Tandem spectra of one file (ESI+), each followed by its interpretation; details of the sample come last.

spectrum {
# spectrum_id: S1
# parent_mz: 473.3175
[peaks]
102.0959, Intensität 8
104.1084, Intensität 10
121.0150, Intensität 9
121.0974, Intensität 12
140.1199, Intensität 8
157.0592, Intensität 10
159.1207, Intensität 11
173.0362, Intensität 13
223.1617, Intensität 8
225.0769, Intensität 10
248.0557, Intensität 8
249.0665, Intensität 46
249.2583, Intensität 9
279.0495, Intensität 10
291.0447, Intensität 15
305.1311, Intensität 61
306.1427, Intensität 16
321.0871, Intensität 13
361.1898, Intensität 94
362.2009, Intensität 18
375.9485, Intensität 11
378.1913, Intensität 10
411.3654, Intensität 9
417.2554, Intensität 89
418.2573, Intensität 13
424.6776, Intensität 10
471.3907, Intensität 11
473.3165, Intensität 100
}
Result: The ion is C29H46O3P+. This scan alone may not settle the call. Retention time: 693 s.

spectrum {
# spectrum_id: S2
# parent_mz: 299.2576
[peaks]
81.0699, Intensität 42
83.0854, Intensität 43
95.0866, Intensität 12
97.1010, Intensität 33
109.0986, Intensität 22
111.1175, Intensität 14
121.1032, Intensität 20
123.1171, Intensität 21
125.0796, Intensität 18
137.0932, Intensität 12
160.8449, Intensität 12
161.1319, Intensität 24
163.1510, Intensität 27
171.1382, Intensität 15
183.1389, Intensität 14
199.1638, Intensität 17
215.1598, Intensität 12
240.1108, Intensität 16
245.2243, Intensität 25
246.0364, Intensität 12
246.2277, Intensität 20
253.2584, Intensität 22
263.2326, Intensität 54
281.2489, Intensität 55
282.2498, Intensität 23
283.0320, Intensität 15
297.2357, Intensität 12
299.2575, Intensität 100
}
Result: The ion is C18H35O3+. Retention time: 695 s.

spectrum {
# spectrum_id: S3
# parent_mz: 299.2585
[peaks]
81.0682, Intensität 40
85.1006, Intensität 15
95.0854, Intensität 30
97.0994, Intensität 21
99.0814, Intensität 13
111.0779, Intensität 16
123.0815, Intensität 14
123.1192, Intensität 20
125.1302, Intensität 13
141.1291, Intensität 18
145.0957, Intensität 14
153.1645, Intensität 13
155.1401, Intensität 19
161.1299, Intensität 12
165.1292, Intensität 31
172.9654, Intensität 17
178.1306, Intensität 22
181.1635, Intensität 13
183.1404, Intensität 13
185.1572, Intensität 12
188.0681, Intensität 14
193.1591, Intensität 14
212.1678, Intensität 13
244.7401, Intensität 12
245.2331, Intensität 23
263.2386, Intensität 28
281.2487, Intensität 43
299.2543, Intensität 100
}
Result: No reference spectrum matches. Formula: undetermined. Losses from the precursor: H2O to 281.2487. Fragments with one fitting formula: 95.0854 C7H11+, 85.1006 C6H13+. Retention time: 699 s.

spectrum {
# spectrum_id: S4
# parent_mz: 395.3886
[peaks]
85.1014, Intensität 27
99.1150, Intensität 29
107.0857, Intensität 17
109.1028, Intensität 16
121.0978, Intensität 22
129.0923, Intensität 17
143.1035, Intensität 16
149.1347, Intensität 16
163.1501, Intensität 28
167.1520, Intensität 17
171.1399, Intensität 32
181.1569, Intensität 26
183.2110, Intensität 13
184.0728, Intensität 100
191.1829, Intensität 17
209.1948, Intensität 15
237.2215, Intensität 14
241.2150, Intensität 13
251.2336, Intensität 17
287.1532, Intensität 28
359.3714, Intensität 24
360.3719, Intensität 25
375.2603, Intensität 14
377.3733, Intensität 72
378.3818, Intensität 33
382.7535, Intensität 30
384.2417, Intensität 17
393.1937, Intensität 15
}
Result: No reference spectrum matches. Formula: undetermined. Fragments with one fitting formula: 107.0857 C8H11+, 85.1014 C6H13+. Retention time: 702 s.

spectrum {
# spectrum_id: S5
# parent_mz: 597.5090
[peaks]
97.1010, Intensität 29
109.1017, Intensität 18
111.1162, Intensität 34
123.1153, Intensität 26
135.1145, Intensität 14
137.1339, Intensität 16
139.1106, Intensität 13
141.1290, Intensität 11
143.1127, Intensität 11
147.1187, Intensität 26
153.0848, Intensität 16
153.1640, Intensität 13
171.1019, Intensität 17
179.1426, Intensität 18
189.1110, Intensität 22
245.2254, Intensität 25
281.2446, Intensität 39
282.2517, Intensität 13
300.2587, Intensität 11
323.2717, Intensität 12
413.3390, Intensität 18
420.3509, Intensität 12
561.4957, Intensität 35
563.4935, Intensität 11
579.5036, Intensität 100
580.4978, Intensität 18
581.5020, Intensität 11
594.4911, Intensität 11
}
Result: Ion formula probably C36H69O6+. Retention time: 703 s.

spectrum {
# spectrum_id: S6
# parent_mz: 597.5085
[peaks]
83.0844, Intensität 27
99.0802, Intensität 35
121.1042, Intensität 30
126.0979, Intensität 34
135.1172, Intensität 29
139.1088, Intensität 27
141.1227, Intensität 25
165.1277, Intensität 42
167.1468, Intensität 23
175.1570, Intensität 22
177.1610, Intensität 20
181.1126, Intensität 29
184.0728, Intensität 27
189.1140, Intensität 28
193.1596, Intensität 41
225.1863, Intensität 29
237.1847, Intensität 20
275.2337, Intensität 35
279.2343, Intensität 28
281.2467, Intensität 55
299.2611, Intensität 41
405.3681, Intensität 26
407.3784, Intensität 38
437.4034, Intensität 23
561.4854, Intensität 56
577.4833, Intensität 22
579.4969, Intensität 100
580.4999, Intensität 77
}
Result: The ion is C36H69O6+. Retention time: 704 s.

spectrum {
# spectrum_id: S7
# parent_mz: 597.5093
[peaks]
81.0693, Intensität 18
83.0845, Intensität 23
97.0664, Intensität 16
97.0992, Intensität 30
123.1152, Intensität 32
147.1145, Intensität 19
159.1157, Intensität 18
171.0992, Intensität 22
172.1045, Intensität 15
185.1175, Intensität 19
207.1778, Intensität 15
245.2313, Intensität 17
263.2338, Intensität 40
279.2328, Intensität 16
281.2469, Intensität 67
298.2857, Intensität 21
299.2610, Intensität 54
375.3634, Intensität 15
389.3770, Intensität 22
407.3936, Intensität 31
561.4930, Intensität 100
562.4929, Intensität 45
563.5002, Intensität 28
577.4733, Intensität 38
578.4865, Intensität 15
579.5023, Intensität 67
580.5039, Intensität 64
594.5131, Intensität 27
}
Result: Ion formula probably C36H69O6+. Retention time: 706 s.

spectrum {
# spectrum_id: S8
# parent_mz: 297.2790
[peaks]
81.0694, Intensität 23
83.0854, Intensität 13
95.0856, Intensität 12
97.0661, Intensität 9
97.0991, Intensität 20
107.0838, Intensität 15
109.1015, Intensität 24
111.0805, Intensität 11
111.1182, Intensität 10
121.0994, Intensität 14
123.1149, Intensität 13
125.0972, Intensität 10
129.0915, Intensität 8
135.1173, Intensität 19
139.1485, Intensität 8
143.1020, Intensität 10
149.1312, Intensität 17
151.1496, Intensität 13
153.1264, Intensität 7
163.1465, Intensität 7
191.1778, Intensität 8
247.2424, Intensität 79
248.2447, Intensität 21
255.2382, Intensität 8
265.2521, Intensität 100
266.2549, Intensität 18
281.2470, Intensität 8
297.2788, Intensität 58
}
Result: The ion is C19H37O2+. This scan alone may not settle the call. Retention time: 707 s.
Peak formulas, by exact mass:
297.2788 C19H37O2+ (precursor)
281.2470 C18H33O2+ loss of CH4
265.2521 C18H33O+ loss of CH4O
247.2424 C18H31+ loss of CH6O2
153.1264 C10H17O+
139.1485 C10H19+
135.1173 C10H15+
129.0915 C7H13O2+
111.0805 C7H11O+
109.1015 C8H13+
95.0856 C7H11+
83.0854 C6H11+
81.0694 C6H9+

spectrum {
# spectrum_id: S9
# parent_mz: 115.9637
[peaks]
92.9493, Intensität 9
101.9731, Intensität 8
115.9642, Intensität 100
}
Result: Likely inorganic or metal-containing ion. This scan alone may not settle the call. Retention time: 707 s.

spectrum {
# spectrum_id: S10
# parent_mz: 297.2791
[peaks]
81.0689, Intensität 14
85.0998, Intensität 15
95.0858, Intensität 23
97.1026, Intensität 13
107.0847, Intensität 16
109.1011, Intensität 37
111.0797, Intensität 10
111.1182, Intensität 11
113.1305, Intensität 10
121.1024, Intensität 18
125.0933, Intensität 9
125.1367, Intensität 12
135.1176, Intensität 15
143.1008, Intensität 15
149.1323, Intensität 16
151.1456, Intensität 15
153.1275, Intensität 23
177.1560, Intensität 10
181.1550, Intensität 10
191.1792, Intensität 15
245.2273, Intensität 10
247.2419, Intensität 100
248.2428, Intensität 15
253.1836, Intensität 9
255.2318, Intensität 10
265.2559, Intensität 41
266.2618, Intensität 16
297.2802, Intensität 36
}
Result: The ion is C19H37O2+. Class: Fatty Acyls. Retention time: 708 s.
Peak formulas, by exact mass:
297.2802 C19H37O2+ (precursor)
255.2318 C16H31O2+ loss of C3H6
247.2419 C18H31+ loss of CH6O2
153.1275 C10H17O+
149.1323 C11H17+
135.1176 C10H15+
111.0797 C7H11O+
109.1011 C8H13+
107.0847 C8H11+
95.0858 C7H11+
81.0689 C6H9+

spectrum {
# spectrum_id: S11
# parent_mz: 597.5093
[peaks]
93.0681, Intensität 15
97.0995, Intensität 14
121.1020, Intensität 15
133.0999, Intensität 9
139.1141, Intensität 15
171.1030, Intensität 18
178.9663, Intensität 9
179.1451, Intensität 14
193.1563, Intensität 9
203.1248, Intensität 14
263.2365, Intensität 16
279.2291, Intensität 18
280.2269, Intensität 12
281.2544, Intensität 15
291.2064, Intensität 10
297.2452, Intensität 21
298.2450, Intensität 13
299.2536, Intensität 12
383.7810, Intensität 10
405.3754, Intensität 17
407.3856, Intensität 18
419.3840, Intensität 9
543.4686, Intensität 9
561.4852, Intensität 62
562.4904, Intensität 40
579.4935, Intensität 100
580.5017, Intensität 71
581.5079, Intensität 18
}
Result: Ion formula probably C36H69O6+. Retention time: 708 s.

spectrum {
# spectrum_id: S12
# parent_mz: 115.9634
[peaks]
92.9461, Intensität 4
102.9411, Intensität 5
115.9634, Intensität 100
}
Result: Likely inorganic or metal-containing ion. This scan alone may not settle the call. Retention time: 709 s.

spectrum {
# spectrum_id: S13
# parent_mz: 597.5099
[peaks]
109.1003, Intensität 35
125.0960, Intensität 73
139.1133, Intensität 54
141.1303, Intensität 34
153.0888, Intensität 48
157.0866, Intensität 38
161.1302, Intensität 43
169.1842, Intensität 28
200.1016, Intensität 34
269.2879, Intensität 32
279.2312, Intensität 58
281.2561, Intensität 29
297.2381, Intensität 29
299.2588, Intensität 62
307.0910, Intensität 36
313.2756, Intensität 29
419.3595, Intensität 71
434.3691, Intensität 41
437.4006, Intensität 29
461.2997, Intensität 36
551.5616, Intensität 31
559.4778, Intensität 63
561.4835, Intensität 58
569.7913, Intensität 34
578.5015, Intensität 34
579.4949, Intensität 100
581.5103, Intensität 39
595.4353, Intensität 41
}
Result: The ion is C36H69O6+. This scan alone may not settle the call. Much of the strong signal is not assigned to this ion. Retention time: 710 s.

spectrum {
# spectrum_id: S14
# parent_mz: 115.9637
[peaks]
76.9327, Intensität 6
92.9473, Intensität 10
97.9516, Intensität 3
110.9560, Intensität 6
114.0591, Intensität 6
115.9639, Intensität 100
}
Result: Likely inorganic or metal-containing ion. Retention time: 710 s.

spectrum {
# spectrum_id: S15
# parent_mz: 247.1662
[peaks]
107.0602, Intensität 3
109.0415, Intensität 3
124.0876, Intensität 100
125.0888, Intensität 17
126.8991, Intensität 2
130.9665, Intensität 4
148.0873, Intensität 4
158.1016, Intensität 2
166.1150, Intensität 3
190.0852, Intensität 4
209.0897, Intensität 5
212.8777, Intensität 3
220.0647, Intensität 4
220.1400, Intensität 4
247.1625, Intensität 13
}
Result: Ion formula probably C12H19N6+. This scan alone may not settle the call. Retention time: 712 s.
Peak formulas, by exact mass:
124.0876 C6H10N3+

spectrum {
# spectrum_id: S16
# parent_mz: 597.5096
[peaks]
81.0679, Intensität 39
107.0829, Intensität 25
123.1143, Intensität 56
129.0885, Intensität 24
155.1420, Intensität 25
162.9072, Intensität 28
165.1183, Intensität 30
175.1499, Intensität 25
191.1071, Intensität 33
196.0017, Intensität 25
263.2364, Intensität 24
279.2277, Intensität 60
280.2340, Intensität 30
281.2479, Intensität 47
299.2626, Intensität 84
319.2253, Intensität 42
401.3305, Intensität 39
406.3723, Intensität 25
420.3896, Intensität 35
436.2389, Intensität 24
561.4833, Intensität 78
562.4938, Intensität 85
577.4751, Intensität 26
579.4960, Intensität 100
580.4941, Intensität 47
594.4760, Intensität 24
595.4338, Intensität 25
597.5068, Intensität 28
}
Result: Ion formula probably C36H69O6+. Much of the strong signal is not assigned to this ion. Retention time: 715 s.

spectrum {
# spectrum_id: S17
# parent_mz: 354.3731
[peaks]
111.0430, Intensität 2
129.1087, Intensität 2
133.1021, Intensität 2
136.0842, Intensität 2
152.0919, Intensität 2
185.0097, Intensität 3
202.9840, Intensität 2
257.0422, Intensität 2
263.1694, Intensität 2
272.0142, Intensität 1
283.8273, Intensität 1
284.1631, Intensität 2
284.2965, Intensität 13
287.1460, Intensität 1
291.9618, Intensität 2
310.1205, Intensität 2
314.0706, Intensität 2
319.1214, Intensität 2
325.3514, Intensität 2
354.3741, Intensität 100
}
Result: Ion formula probably C23H48NO+. This scan alone may not settle the call. Retention time: 717 s.

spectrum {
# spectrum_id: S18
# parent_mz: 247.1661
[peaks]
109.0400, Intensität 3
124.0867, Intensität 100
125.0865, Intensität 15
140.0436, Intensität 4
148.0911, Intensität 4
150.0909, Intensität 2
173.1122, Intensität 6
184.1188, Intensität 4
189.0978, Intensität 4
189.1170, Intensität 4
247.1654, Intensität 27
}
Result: Ion formula probably C12H19N6+. This scan alone may not settle the call. Retention time: 718 s.
Peak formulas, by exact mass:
247.1654 C12H19N6+ (precursor)
124.0867 C6H10N3+

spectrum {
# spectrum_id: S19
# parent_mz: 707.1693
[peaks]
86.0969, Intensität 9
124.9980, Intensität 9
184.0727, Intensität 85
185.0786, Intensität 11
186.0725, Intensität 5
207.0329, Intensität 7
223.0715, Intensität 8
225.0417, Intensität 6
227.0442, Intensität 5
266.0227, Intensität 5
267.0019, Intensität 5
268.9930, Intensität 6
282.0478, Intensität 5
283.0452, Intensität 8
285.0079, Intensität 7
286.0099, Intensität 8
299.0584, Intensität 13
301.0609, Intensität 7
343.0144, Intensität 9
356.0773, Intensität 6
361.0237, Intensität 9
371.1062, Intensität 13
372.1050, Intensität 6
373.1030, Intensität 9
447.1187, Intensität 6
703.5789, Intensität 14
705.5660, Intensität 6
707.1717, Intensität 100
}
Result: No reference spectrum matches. Formula: undetermined. Fragments with one fitting formula: 86.0969 C5H12N+. Retention time: 720 s.

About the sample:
Organism: Homo sapiens
Instrument: maXis 4G
Preparation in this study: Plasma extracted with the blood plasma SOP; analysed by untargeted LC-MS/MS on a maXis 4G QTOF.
Material: blood plasma
Clinical group: liver cirrhosis
Data set: Nobel twin study blood plasma
